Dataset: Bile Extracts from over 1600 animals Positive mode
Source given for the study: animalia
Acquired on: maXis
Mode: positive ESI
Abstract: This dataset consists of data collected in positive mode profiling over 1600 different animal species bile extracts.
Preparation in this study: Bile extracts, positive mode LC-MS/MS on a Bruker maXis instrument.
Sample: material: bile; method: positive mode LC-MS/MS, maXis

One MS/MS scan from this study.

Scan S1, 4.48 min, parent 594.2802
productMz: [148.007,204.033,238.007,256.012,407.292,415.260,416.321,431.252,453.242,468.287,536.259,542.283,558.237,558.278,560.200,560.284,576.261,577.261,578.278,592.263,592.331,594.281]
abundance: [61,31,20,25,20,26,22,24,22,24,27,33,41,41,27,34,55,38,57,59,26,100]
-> Tentative composition C29H49KNO7S+. This ion alone may not settle the call.
Peaks: 148.007 C4H6NO3S+; 416.321 C23H46NO3S+; 431.252 C24H40KO4+; 542.283 C29H45KNO6+ (H4OS lost); 558.278 C29H45KNO7+ (H4S lost); 577.261 C29H46KO7S+ (NH3 lost); 594.281 C29H49KNO7S+ precursor
